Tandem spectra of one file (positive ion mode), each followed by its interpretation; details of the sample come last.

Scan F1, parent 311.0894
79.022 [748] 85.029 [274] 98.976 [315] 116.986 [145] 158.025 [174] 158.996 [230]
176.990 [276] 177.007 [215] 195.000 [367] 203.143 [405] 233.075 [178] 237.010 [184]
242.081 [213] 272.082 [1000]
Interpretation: Fragments with one fitting formula: 85.029 C4H5O2+. No formula scored well. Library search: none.

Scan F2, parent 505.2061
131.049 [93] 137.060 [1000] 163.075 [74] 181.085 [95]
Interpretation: Tentative composition C26H33O10+. Estimated probability 0.71.
Peaks:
  131.049: C9H7O+
  137.060: C8H9O2+
  163.075: C10H11O2+
  181.085: C10H13O3+

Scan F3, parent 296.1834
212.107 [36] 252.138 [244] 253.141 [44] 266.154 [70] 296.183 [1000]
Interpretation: [M+H]+ of C19H22N2O; best candidate, uncertain: cinchonine, C=CC1CN2CCC1CC2C(O)c1ccnc2ccccc12. What was isolated is the M+1 isotope of that ion. Estimated probability 0.52.

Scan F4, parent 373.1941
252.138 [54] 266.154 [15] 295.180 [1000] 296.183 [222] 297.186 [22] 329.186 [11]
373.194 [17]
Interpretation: Tentative composition C21H29N2O2S+. Estimated probability 0.53.
Peaks:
  252.138: C17H18NO+
  295.180: C19H23N2O+ loss of C2H6OS
  373.194: C21H29N2O2S+ precursor

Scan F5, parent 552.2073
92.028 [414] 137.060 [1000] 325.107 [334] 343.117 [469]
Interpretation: Tentative composition C26H34NO12+. Estimated probability 0.62.
Structure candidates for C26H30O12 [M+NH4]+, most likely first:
  COc1cc(CC2C(=O)OCC2C(=O)c2ccc(OC3OC(CO)C(O)C(O)C3O)c(OC)c2)ccc1O (14%)
  other (86%)
Peaks:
  137.060: C8H9O2+
  325.107: C19H17O5+
  343.117: C19H19O6+

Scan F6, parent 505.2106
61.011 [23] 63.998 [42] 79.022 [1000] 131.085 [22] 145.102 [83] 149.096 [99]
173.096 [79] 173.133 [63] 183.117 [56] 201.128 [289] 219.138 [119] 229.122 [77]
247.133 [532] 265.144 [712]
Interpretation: Fragments with one fitting formula: 173.133 C13H17+, 149.096 C10H13O+, 145.102 C11H13+. No formula scored well. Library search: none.

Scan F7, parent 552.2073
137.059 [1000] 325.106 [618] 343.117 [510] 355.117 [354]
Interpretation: C26H34NO12+; most likely C26H30O12 as [M+NH4]+. No structure assigned. Estimated probability 0.71.
Structure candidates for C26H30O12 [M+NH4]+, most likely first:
  COc1cc(CC2C(=O)OCC2C(=O)c2ccc(OC3OC(CO)C(O)C(O)C3O)c(OC)c2)ccc1O (14%)
  other (86%)
Peaks:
  137.059: C8H9O2+
  343.117: C19H19O6+
  355.117: C20H19O6+

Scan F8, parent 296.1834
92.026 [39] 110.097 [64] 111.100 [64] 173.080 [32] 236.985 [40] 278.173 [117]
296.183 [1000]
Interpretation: The ion is C19H23N2O+. What was isolated is the M+1 isotope of that ion.

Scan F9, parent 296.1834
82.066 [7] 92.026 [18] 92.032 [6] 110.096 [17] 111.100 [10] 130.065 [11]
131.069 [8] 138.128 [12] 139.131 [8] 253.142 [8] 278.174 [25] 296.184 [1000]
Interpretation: The ion is C19H23N2O+. What was isolated is the M+1 isotope of that ion. Estimated probability 0.97.

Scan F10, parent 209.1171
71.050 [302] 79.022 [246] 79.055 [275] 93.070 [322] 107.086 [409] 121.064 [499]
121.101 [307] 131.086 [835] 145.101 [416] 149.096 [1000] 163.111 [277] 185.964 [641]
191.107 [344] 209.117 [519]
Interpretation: The ion is C12H17O3+. Estimated probability 1.00.
Peaks:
  71.050: C4H7O+
  79.055: C6H7+
  93.070: C7H9+
  107.086: C8H11+
  121.064: C8H9O+ loss of C4H8O2
  121.101: C9H13+ loss of C3H4O3
  131.086: C10H11+ loss of C2H6O3
  145.101: C11H13+ loss of CH2O2 + H2O
  149.096: C10H13O+ loss of C2H4O2
  163.111: C11H15O+ loss of CH2O2
  191.107: C12H15O2+ loss of H2O
  209.117: C12H17O3+ precursor

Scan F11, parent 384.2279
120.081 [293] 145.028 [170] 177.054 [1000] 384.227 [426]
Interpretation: C22H30N3O3+; most likely C22H29N3O3 as [M+H]+. No structure assigned. Estimated probability 0.81.
Peaks:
  120.081: C8H10N+
  145.028: C9H5O2+
  177.054: C10H9O3+
  384.227: C22H30N3O3+ precursor

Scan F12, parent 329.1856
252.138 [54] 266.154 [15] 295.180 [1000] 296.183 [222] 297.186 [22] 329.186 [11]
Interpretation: The ion is C19H25N2O3+. This scan alone may not settle the call.

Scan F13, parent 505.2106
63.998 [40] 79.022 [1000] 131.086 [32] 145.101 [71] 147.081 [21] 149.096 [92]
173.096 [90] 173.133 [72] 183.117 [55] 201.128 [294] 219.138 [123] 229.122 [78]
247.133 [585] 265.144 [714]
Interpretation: Fragments with one fitting formula: 173.133 C13H17+, 149.096 C10H13O+, 145.101 C11H13+. No formula scored well. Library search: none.

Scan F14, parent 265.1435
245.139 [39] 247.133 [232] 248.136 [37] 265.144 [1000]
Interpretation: C15H21O4+; most likely C15H20O4 as [M+H]+. No structure assigned. Estimated probability 0.71.
Structure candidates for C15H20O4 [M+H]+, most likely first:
  Gamma-CEHC, Cc1c(O)cc2c(c1C)OC(C)(CCC(=O)O)CC2 (41%)
  other (59%)
Peaks:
  247.133: C15H19O3+ loss of H2O
  265.144: C15H21O4+ precursor

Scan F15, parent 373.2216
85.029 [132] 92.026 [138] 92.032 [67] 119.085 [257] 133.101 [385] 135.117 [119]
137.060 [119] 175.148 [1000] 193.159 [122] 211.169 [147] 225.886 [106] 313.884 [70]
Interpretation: C19H33O7+; most likely C19H32O7 as [M+H]+. No structure assigned. Estimated probability 0.85.
Peaks:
  85.029: C4H5O2+
  92.026: C6H4O+•
  119.085: C9H11+
  133.101: C10H13+
  135.117: C10H15+
  137.060: C8H9O2+
  175.148: C13H19+
  193.159: C13H21O+
  211.169: C13H23O2+

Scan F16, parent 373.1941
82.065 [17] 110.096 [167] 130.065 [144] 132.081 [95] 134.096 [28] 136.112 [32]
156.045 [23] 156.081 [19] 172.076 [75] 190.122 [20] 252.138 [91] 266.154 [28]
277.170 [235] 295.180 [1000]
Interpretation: Formula candidates: C21H29N2O2S+ (score 0.76, explains 97%). Top candidate: [M+H]+ of C21H28N2O2S. If C21H29N2O2S+: fragment formulas: 295.180 C19H23N2O+, 277.170 C19H21N2+, 252.138 C17H18NO+, 172.076 C11H10NO+, 132.081 C9H10N+, 130.065 C9H8N+, 110.096 C7H12N+. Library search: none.

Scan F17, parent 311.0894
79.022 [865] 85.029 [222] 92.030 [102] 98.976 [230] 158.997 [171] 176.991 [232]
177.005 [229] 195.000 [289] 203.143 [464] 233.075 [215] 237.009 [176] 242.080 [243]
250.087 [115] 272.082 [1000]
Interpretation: Fragments with one fitting formula: 85.029 C4H5O2+. No formula scored well. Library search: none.

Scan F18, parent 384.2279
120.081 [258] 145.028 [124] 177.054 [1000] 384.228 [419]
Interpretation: C22H30N3O3+; most likely C22H29N3O3 as [M+H]+. No structure assigned. Estimated probability 0.81.
Peaks:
  120.081: C8H10N+
  145.028: C9H5O2+
  177.054: C10H9O3+
  384.228: C22H30N3O3+ precursor

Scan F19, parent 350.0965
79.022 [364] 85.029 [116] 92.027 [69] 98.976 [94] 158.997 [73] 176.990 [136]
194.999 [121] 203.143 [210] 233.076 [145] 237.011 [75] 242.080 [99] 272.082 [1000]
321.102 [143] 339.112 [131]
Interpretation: Fragments with one fitting formula: 85.029 C4H5O2+. No formula scored well. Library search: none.

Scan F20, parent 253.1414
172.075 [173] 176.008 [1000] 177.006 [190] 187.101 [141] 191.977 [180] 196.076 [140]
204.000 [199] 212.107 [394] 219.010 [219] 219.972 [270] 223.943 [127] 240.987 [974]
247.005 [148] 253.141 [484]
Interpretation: The ion is C17H18NO+. What was isolated is the M+1 isotope of that ion.

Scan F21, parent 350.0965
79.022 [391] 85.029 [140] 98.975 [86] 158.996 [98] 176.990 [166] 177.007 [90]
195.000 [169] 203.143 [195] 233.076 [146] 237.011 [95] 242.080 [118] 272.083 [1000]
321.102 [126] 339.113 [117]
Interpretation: No formula scored well. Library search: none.

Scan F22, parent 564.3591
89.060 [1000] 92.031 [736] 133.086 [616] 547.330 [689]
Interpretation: [M+NH4]+ of C24H50O13, probably dodecaethylene glycol, OCCOCCOCCOCCOCCOCCOCCOCCOCCOCCOCCOCCO. Likely class: Organooxygen compounds. Estimated probability 0.81.
Structure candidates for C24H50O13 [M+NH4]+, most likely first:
  dodecaethylene glycol, OCCOCCOCCOCCOCCOCCOCCOCCOCCOCCOCCOCCO (81%)
  OCCOCCOCCOCCOCCOCCCCOCCOCCOCCOCCOCCOO (7%)
  COC(COCCOCCOCCOCCOCCOCCOCCOCCOCCOCCO)OC (4%)
  other (8%)
Peaks:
  89.060: C4H9O2+ (piece *CCOCCO)
  133.086: C6H13O3+ (piece *CCOCCOCCO)

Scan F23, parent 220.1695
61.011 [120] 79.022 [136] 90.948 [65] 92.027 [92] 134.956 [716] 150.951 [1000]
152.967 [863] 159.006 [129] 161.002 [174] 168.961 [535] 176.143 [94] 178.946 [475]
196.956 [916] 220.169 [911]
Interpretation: Tentative composition C14H22NO+. Some main peaks are unassigned, so the spectrum may be mixed.

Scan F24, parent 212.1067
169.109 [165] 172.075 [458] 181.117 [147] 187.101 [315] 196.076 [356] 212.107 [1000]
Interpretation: C14H14NO+; most likely C14H13NO as [M+H]+. No structure assigned. Estimated probability 0.74.
Structure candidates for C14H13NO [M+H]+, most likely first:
  2-methyl-1,2-dihydrobenzo[b]quinolizin-6-one, CC1C=Cn2c(cc3ccccc3c2=O)C1 (6%)
  9-methyl-1a,9b-dihydro-1H-cyclopropa[a]phenoxazine, CN1C2=C(C=CC3CC23)Oc2ccccc21 (4%)
  11-methyl-9H-cyclohepta[b][1,4]benzoxazine, CN1C2=CCC=CC=C2Oc2ccccc21 (3%)
  other (87%)
Peaks:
  172.075: C11H10NO+ loss of C3H4
  196.076: C13H10NO+ loss of CH4
  212.107: C14H14NO+ precursor

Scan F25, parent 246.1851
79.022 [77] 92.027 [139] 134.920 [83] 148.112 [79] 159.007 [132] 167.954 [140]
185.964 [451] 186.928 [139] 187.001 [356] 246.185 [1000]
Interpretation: C16H24NO+; most likely C16H23NO as [M+H]+. No structure assigned. Some main peaks are unassigned, so the spectrum may be mixed.

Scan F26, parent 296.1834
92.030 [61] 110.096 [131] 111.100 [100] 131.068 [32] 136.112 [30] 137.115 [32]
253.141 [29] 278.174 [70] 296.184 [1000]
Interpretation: The ion is C19H23N2O+. What was isolated is the M+1 isotope of that ion.

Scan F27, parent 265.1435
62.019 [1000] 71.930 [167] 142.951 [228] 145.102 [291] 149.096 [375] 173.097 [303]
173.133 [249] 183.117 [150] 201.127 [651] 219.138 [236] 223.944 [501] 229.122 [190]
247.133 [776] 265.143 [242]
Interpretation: Tentative composition C15H21O4+. Estimated probability 0.51.
Structure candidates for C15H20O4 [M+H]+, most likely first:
  judaicin (eudesmane naphthofuran), CC1C(=O)OC2C1CCC1(C)C(=O)C=CC(C)(O)C21 (16%)
  other (84%)
Peaks:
  145.102: C11H13+
  149.096: C10H13O+
  173.097: C12H13O+ loss of C3H8O3
  173.133: C13H17+ loss of C2H4O4
  183.117: C14H15+ loss of CH6O4
  201.127: C14H17O+ loss of CH2O2 + H2O
  219.138: C14H19O2+ loss of CH2O2
  229.122: C15H17O2+ loss of 2 H2O
  247.133: C15H19O3+ loss of H2O
  265.143: C15H21O4+ precursor

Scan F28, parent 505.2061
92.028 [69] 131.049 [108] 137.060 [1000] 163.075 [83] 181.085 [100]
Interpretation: Tentative composition C26H33O10+. Estimated probability 0.71.
Peaks:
  131.049: C9H7O+
  137.060: C8H9O2+
  163.075: C10H11O2+
  181.085: C10H13O3+

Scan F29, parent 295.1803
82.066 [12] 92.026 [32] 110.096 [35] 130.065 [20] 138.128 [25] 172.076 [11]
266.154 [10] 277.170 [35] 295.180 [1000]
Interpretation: [M+H]+ of C19H22N2O; best candidate, uncertain: cinchonine, C=CC1CN2CCC1CC2C(O)c1ccnc2ccccc12. Estimated probability 0.56.
Structure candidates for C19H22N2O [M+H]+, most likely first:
  cinchonine, C=CC1CN2CCC1CC2C(O)c1ccnc2ccccc12 (56%)
  3-(2-ethenylpiperidin-4-yl)-1-quinolin-4-ylpropan-1-one, C=CC1CC(CCC(=O)c2ccnc3ccccc23)CCN1 (7%)
  C=CC12CCN(CC1)C(C(O)c1ccnc3ccccc13)C2 (4%)
  other (33%)
Peaks:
  82.066: C5H8N+
  92.026: C6H4O+•
  110.096: C7H12N+
  130.065: C9H8N+
  138.128: C9H16N+
  172.076: C11H10NO+
  266.154: C18H20NO+ loss of CH3N
  277.170: C19H21N2+ loss of H2O
  295.180: C19H23N2O+ precursor
